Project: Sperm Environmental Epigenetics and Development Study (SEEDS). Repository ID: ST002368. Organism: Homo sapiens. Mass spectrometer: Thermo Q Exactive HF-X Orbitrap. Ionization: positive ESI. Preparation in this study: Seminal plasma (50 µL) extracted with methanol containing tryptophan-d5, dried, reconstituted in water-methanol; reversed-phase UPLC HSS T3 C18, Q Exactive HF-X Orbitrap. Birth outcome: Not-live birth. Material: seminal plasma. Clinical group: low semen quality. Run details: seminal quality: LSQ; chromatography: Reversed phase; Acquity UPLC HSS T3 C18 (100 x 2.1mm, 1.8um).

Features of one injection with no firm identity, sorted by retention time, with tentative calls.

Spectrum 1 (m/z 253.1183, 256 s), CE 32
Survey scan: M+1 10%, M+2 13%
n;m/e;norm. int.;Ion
1;148.1123;100;C10H14N+
2;166.0863;57;C9H12NO2+ loss of C3H5NO2
3;120.0810;54;C8H10N+
4;84.0810;21;C5H10N+
5;60.0447;21;C2H6NO+
6;253.1184;17;C12H17N2O4+ (precursor)
7;207.1131;15;C11H15N2O2+ loss of CH2O2
8;192.1019;7;C11H14NO2+ loss of CH3NO2
9;165.1384;6;C10H17N2+ loss of C2O4
10;96.0809;5;C6H10N+
ID: [M+H]+ of C12H16N2O4; a weak lead is Ser-phe, NC(CO)C(=O)NC(Cc1ccccc1)C(=O)O or something close to it. Class: Carboxylic acids and derivatives.
Candidates for C12H16N2O4 [M+H]+, with the chance of each: Ser-phe, NC(CO)C(=O)NC(Cc1ccccc1)C(=O)O (0.58); other (0.42)

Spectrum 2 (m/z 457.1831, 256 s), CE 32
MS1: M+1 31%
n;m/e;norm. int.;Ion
1;110.0714;100;C5H8N3+
2;253.0932;41;C10H13N4O4+
3;457.1830;23;C21H25N6O6+ (precursor)
4;181.1086;9;C8H13N4O+
5;271.1038;6;C10H15N4O5+
6;320.1245;6;C15H18N3O5+
7;138.0665;5;C6H8N3O+
8;136.0873;4;C7H10N3+
9;83.0605;3;
10;235.0821;3;
ID: [M+H]+ of C21H24N6O6; probably NC(Cc1cnc[nH]1)C(=O)NC(CC(=O)O)C(=O)NC(Cc1c[nH]c2ccccc12)C(=O)O or a near isomer. Class: Polypeptides.
Candidates for C21H24N6O6 [M+H]+, with the chance of each: NC(Cc1cnc[nH]1)C(=O)NC(CC(=O)O)C(=O)NC(Cc1c[nH]c2ccccc12)C(=O)O (0.74); other (0.26)

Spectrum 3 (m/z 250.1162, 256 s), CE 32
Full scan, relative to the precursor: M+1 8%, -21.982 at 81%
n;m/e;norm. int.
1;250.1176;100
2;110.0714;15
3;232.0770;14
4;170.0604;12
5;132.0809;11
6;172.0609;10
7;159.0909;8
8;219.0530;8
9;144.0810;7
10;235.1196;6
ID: Fragments with one fitting formula: 110.0714 C5H8N3+.

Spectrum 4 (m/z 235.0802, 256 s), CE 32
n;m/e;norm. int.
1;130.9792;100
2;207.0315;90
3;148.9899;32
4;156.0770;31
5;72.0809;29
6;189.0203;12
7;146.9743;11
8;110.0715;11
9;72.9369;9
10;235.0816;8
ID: Ion formula C8H12N4NaO3+; adduct and structure open. This ion alone may not settle the call. Some main peaks are unassigned, so the spectrum may be mixed. The spectrum may be mixed.

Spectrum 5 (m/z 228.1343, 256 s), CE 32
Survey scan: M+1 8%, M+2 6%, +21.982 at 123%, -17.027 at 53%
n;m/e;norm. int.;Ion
1;211.1078;100;C10H15N2O3+ loss of NH3
2;141.1022;33;C7H13N2O+ loss of C3H5NO2
3;169.0975;32;C8H13N2O2+ loss of C2H5NO
4;183.9119;25;
5;201.9240;9;
6;203.9374;9;
7;113.0353;8;C4H5N2O2+
8;113.1073;7;C6H13N2+
9;213.9229;5;
10;84.0807;5;C5H10N+
ID: Tentative composition C10H18N3O3+. The call may need more than this one scan.
Candidates for C10H17N3O3 [M+H]+, with the chance of each: CC(C)CC1NC(=O)C(CC(N)=O)NC1=O (0.08); Cordycedipeptide A, CCC(C)C1NC(=O)C(CC(N)=O)NC1=O (0.06); other (0.86)

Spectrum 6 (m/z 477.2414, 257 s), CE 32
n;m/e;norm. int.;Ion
1;477.2423;100;C17H33N8O8+ (precursor)
2;70.0653;95;C4H8N+
3;110.0715;88;C5H8N3+
4;105.0660;18;C3H9N2O2+
5;390.2097;16;C14H28N7O6+ loss of C3H5NO2
6;216.0978;12;C8H14N3O4+
7;86.0964;12;C5H12N+
8;60.0447;8;C2H6NO+
9;112.0874;7;C5H10N3+
10;84.0444;6;C4H6NO+
ID: Tentative composition C17H33N8O8+. The spectrum may be mixed.
Candidates for C17H32N8O8 [M+H]+, with the chance of each: N=C(N)NCCCC(NC(=O)C(CCC(N)=O)NC(=O)C(N)CO)C(=O)NC(CO)C(=O)O (in silico) (0.13); other (0.87)

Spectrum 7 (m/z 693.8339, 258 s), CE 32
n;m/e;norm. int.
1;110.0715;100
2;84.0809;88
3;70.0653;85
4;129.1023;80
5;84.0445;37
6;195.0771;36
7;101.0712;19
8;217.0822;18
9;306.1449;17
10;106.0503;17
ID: Fragments with one fitting formula: 129.1023 C6H13N2O+, 110.0715 C5H8N3+, 106.0503 C3H8NO3+, 101.0712 C4H9N2O+, 84.0809 C5H10N+, 84.0445 C4H6NO+, 70.0653 C4H8N+. The spectrum may be mixed.

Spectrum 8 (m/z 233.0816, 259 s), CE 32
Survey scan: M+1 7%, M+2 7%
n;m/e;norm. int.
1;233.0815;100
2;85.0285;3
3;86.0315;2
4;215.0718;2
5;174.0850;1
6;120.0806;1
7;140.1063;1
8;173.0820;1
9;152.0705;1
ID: Mass differences fit H2O to 215.0718. Fragments with one fitting formula: 152.0705 C8H10NO2+, 85.0285 C4H5O2+.

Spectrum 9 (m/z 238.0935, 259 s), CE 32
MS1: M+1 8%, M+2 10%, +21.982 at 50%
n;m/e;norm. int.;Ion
1;192.0879;100;C8H10N5O+ loss of CH2O2
2;224.0645;95;
3;220.0825;52;C9H10N5O2+ loss of H2O
4;165.0643;27;C6H7N5O+•
5;208.0701;19;
6;73.0466;11;
7;208.0305;8;
8;202.0749;8;
9;142.0494;6;C6H8NO3+ loss of C3H4N4
10;225.0425;5;
ID: Tentative composition C9H12N5O3+. This ion alone may not settle the call.

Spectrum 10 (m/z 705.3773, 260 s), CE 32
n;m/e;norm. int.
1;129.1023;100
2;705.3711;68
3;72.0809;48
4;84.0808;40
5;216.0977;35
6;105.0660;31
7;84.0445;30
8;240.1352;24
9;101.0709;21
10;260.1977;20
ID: Fragments with one fitting formula: 129.1023 C6H13N2O+, 105.0660 C3H9N2O2+, 101.0709 C4H9N2O+, 84.0808 C5H10N+, 84.0445 C4H6NO+, 72.0809 C4H10N+. The spectrum may be mixed.

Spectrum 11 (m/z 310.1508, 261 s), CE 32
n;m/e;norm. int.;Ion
1;262.1074;100;
2;110.0715;64;C5H8N3+
3;213.0980;61;C8H13N4O3+ loss of C5H7NO
4;234.1123;52;
5;136.0758;49;C8H10NO+
6;280.1183;49;
7;235.1190;44;C11H15N4O2+ loss of C2H5NO2
8;120.0808;43;C8H10N+
9;147.0763;42;C5H11N2O3+
10;292.1233;38;
ID: Tentative composition C13H20N5O4+. The spectrum may be mixed.
Candidates for C13H19N5O4 [M+H]+, with the chance of each: O=C(O)CNC(=O)C(Cc1cnc[nH]1)NC(=O)C1CCCN1 (0.38); NC(Cc1cnc[nH]1)C(=O)N1CCCC1C(=O)NCC(=O)O (0.04); other (0.58)

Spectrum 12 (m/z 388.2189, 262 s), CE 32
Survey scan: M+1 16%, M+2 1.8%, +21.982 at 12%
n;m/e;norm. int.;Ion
1;240.0981;100;C10H14N3O4+
2;370.2083;91;C16H28N5O5+ loss of H2O
3;129.0660;72;C5H9N2O2+
4;84.0445;70;C4H6NO+
5;128.0821;39;C5H10N3O+
6;132.1022;39;C6H14NO2+
7;239.1141;34;C10H15N4O3+
8;86.0964;29;C5H12N+
9;211.1194;27;C9H15N4O2+
10;212.1033;26;C9H14N3O3+
ID: [M+H]+ of C16H29N5O6; a weak lead is Gln-Gln-Ile, CCC(C)C(NC(=O)C(CCC(N)=O)NC(=O)C(N)CCC(N)=O)C(=O)O or something close to it.
Candidates for C16H29N5O6 [M+H]+, with the chance of each: Gln-Gln-Leu, CC(C)CC(NC(=O)C(CCC(N)=O)NC(=O)C(N)CCC(N)=O)C(=O)O (0.28); Gln-Gln-Ile, CCC(C)C(NC(=O)C(CCC(N)=O)NC(=O)C(N)CCC(N)=O)C(=O)O (0.15); other (0.57)

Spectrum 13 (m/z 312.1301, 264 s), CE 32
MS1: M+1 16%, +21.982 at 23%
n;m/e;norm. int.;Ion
1;180.0881;100;C7H10N5O+
ID: Likely formula C12H17N5O5 ([M+H]+, ion C12H18N5O5+). This scan alone may not settle the call.
Candidates for C12H17N5O5 [M+H]+, with the chance of each: N2,N2-Dimethylguanosine, CN(C)c1nc2c(ncn2C2OC(CO)C(O)C2O)c(=O)[nH]1 (0.19); CCNc1nc2c(=O)[nH]cnc2n1C1OC(CO)C(O)C1O (0.03); other (0.78)

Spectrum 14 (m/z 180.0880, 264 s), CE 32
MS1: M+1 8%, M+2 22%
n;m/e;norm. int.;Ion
1;180.0880;100;C7H10N5O+ (precursor)
2;110.0349;3;C4H4N3O+ loss of C3H6N2
3;137.0817;2;C6H9N4+ loss of HNCO
4;135.0300;2;C5H3N4O+ loss of C2H7N
5;162.0777;1;C7H8N5+ loss of H2O
ID: [M+H]+ of C7H9N5O; best candidate, uncertain: CN(C)c1nc2nc[nH]c2c(=O)[nH]1.
Candidates for C7H9N5O [M+H]+, with the chance of each: CN(C)c1nc2nc[nH]c2c(=O)[nH]1 (0.62); 6-(dimethylamino)-3,7-dihydropurin-2-one, CN(C)c1nc(=O)[nH]c2nc[nH]c12 (0.04); other (0.34)

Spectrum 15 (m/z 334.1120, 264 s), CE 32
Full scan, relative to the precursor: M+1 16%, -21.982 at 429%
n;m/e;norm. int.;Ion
1;202.0700;100;C7H9N5NaO+
2;334.1119;55;C12H17N5NaO5+ (precursor)
ID: Tentative composition C12H17N5NaO5+. This scan alone may not settle the call.
Candidates for C12H17N5O5 [M+Na]+, with the chance of each: N2,N2-Dimethylguanosine, CN(C)c1nc2c(ncn2C2OC(CO)C(O)C2O)c(=O)[nH]1 (0.25); CCNc1nc2c(ncn2C2OC(CO)C(O)C2O)c(=O)[nH]1 (0.03); other (0.72)

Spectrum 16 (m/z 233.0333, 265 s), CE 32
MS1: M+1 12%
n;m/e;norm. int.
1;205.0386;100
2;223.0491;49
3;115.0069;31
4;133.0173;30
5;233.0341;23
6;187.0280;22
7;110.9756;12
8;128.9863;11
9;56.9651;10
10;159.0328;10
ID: Reads as calcium adduct ion (CaC7H13O6+).

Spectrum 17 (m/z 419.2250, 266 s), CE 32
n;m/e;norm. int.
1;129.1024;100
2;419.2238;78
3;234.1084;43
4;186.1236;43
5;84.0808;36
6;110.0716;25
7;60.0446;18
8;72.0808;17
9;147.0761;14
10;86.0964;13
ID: Fragments with one fitting formula: 147.0761 C5H11N2O3+, 129.1024 C6H13N2O+, 110.0716 C5H8N3+, 86.0964 C5H12N+, 84.0808 C5H10N+, 72.0808 C4H10N+, 60.0446 C2H6NO+. The spectrum may be mixed.

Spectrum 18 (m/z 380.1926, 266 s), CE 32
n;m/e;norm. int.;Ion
1;156.0769;100;C6H10N3O2+
2;110.0715;76;C5H8N3+
3;380.1935;75;C17H26N5O5+ (precursor)
4;129.1021;48;C6H13N2O+
5;84.0806;33;C5H10N+
6;86.0964;26;C5H12N+
7;72.0809;22;C4H10N+
8;105.0659;19;C3H9N2O2+
9;60.0447;16;C2H6NO+
10;84.0446;15;C4H6NO+
ID: Tentative composition C17H26N5O5+. The spectrum may be mixed.

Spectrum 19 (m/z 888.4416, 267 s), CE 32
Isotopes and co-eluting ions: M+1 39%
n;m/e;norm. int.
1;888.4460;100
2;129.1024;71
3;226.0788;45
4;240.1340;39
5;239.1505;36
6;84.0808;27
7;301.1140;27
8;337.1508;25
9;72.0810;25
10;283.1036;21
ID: Fragments with one fitting formula: 129.1024 C6H13N2O+, 84.0808 C5H10N+, 72.0810 C4H10N+.

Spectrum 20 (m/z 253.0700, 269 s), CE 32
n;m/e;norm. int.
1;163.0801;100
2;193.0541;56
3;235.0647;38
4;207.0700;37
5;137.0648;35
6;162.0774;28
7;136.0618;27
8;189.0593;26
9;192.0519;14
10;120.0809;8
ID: Fragments with one fitting formula: 162.0774 C7H8N5+, 136.0618 C5H6N5+. The spectrum may be mixed.

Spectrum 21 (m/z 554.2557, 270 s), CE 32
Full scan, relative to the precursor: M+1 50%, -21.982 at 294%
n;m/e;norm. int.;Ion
1;110.0715;100;C5H8N3+
2;136.0756;35;C8H10NO+
3;554.2549;30;C21H37N7NaO9+ (precursor)
4;84.0445;26;C4H6NO+
5;111.0751;19;
6;441.1703;19;C15H26N6NaO8+
7;237.1264;16;C15H15N3+•
8;72.0808;13;C4H10N+
9;137.0790;11;
10;209.1398;10;C10H17N4O+
ID: Likely formula C21H37N7O9 ([M+Na]+, ion C21H37N7NaO9+). This ion alone may not settle the call.

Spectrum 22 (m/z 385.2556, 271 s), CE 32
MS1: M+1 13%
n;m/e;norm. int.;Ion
1;385.2555;100;C17H33N6O4+ (precursor)
2;253.0750;32;
3;225.1712;25;C11H21N4O+
4;252.0728;17;
5;70.0653;16;C4H8N+
6;157.1087;12;C6H13N4O+
7;112.0871;10;C5H10N3+
8;116.0708;10;C5H10NO2+
9;183.1495;8;C10H19N2O+
10;288.2032;7;C12H26N5O3+ loss of C5H7NO
ID: Likely formula C17H32N6O4 ([M+H]+, ion C17H33N6O4+). Class: Carboxylic acids and derivatives.
Candidates for C17H32N6O4 [M+H]+, with the chance of each: Arg-Ile-Pro, CCC(C)C(NC(=O)C(N)CCCN=C(N)N)C(=O)N1CCCC1C(=O)O (0.11); other (0.89)

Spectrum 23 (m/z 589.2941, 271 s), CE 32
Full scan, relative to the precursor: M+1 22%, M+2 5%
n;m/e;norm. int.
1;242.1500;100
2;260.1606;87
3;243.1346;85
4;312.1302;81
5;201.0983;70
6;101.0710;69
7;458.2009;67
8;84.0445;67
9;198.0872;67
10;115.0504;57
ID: Tentative formulas, best first: C32H38FN6O4+ (score 0.63, explains 100%); C23H41N8O10+ (score 0.37, explains 100%). If right, neutral C32H37FN6O4, [M+H]+. Under C32H38FN6O4+: main product ions: 260.1606 C11H22N3O4+, 242.1500 C11H20N3O3+, 201.0983 C7H13N4O3+, 198.0872 C8H12N3O3+, 115.0504 C4H7N2O2+, 101.0710 C4H9N2O+, 84.0445 C4H6NO+.

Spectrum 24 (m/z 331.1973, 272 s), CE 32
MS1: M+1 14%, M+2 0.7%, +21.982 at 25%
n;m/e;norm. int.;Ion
1;186.1238;100;C8H16N3O2+
2;214.1186;34;C9H16N3O3+
3;72.0809;33;C4H10N+
4;141.1024;18;C7H13N2O+
5;169.0972;18;C8H13N2O2+
6;127.0868;13;C6H11N2O+
7;297.1446;6;
8;118.0865;6;C5H12NO2+
9;152.0707;5;C8H10NO2+
10;87.0554;4;C3H7N2O+
ID: [M+H]+ of C14H26N4O5; a weak lead is Asn-Val-Val, CC(C)C(NC(=O)C(NC(=O)C(N)CC(N)=O)C(C)C)C(=O)O or something close to it. Class: Polypeptides.
Candidates for C14H26N4O5 [M+H]+, with the chance of each: Asn-Val-Val, CC(C)C(NC(=O)C(NC(=O)C(N)CC(N)=O)C(C)C)C(=O)O (0.53); other (0.47)

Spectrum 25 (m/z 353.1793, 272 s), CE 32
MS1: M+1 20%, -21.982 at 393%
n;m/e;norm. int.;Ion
1;353.1796;100;C14H26N4NaO5+ (precursor)
2;254.1112;59;C9H17N3NaO4+ loss of C5H9NO
3;155.0429;25;C4H8N2NaO3+
4;208.1059;6;C8H15N3NaO2+
5;236.1005;3;C9H15N3NaO3+
6;237.0849;2;
7;336.1505;2;
8;254.1588;1;
9;138.0161;1;
10;140.0680;1;
ID: [M+Na]+ of C14H26N4O5; a weak lead is Asn-Val-Val, CC(C)C(NC(=O)C(NC(=O)C(N)CC(N)=O)C(C)C)C(=O)O or something close to it. Class: Polypeptides.
Candidates for C14H26N4O5 [M+Na]+, with the chance of each: Asn-Val-Val, CC(C)C(NC(=O)C(NC(=O)C(N)CC(N)=O)C(C)C)C(=O)O (0.68); other (0.32)

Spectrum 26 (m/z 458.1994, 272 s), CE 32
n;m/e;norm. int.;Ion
1;84.0445;100;C4H6NO+
2;141.0659;71;C6H9N2O2+
3;159.0766;61;C6H11N2O3+
4;101.0711;55;C4H9N2O+
5;60.0447;53;C2H6NO+
6;458.2036;46;C17H28N7O8+ (precursor)
7;198.0877;45;C8H12N3O3+
8;216.0985;43;
9;72.0807;41;C4H10N+
10;102.0552;41;C4H8NO2+
ID: Likely formula C17H27N7O8 ([M+H]+, ion C17H28N7O8+). This scan alone may not settle the call. The spectrum may be mixed.

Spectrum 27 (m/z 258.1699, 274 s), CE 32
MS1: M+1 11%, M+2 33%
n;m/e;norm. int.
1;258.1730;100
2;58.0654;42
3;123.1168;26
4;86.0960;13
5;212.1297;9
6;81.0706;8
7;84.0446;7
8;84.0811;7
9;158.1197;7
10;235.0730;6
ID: Tentative formulas, best first: C13H24NO4+ (score 0.76, explains 58%). Under C13H24NO4+: fragments: 123.1168 C9H15+, 86.0960 C5H12N+, 84.0811 C5H10N+, 84.0446 C4H6NO+, 81.0706 C6H9+, 58.0654 C3H8N+.

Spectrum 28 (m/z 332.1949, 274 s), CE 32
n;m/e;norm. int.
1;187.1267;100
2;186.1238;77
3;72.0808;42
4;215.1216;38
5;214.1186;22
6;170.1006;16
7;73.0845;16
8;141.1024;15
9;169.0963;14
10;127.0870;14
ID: Fragments with one fitting formula: 141.1024 C7H13N2O+, 127.0870 C6H11N2O+, 72.0808 C4H10N+. The spectrum may be mixed.

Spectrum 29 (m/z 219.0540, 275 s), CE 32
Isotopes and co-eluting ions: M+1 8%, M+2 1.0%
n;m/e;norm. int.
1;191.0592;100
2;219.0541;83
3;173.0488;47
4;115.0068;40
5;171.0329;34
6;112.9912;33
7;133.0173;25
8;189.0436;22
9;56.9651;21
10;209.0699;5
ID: Reads as calcium adduct ion (CaC7H15O5+).

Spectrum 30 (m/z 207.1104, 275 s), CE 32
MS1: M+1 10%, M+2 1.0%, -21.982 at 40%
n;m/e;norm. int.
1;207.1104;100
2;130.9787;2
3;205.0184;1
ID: Ion formula C9H16N2NaO2+; adduct and structure open. This ion alone may not settle the call.

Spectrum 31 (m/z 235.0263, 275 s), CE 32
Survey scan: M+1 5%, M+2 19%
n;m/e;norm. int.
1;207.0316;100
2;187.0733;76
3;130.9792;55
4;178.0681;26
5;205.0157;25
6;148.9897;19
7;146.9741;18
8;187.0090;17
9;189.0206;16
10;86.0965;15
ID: Mass differences fit CO to 207.0316, CH2O to 205.0157, CH2O2 to 189.0206.

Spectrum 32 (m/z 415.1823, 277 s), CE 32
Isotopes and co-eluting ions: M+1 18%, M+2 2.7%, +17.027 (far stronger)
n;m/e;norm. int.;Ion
1;201.1234;100;C9H17N2O3+
2;229.1183;31;C10H17N2O4+
3;86.0965;28;C5H12N+
4;344.1450;19;C14H22N3O7+ loss of C3H5NO
5;88.0395;9;C3H6NO2+
6;183.1129;8;C9H15N2O2+
7;328.1523;7;
8;141.1023;7;C7H13N2O+
9;156.1014;6;C8H14NO2+
10;326.1347;4;C14H20N3O6+ loss of C3H7NO2
ID: Tentative composition C17H27N4O8+.
Candidates, with the chance of each: CC(C)CC1NC(=O)C(CC(=O)O)NC(=O)C(C)NC(=O)C(CC(=O)O)NC1=O as [M+H]+ (in silico) (0.05); CC(C)CC(NC(=O)C(N)CC(=O)O)C(=O)NC(CC(=O)O)C(=O)NC(C)C(=O)O as [M+H-H2O]+ (in silico) (0.03); CC(C)CC1NC(=O)C(CC(=O)O)NC(=O)C(CC(=O)O)NC(=O)C(C)NC1=O as [M+H]+ (in silico) (0.03); other (0.89)

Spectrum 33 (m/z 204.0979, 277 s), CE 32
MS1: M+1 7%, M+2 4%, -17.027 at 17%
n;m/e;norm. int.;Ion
1;124.0395;100;C6H6NO2+ loss of CH8N2O2
2;170.0450;85;
3;145.0609;38;C5H9N2O3+ loss of C2H5NO
4;187.0715;35;C7H11N2O4+ loss of NH3
5;87.0554;34;C3H7N2O+
6;99.0554;16;C4H7N2O+
7;141.0659;6;C6H9N2O2+ loss of CH5NO2
8;158.0928;6;C6H12N3O2+ loss of CH2O2
9;127.0506;5;C5H7N2O2+ loss of C2H7NO2
10;204.0980;5;C7H14N3O4+ (precursor)
ID: [M+H]+ of C7H13N3O4; a weak lead is Asn-Ala, CC(NC(=O)C(N)CC(N)=O)C(=O)O or something close to it. Class: Carboxylic acids and derivatives.
Candidates for C7H13N3O4 [M+H]+, with the chance of each: Asn-Ala, CC(NC(=O)C(N)CC(N)=O)C(=O)O (0.44); other (0.56)

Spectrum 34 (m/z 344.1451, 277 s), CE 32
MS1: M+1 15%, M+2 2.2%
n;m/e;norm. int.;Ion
1;201.1234;100;C9H17N2O3+
2;229.1181;26;C10H17N2O4+
3;86.0964;25;C5H12N+
4;202.1266;13;
5;88.0394;8;C3H6NO2+
6;183.1129;7;C9H15N2O2+
7;141.1024;6;C7H13N2O+
8;156.1018;6;C8H14NO2+
9;87.0554;5;C3H7N2O+
10;344.1460;3;C14H22N3O7+ (precursor)
ID: Likely formula C14H23N3O8 ([M+H-H2O]+, ion C14H22N3O7+).
Candidates for C14H23N3O8 [M+H-H2O]+, with the chance of each: Asp-Leu-Asp, CC(C)CC(NC(=O)C(N)CC(=O)O)C(=O)NC(CC(=O)O)C(=O)O (0.19); other (0.81)
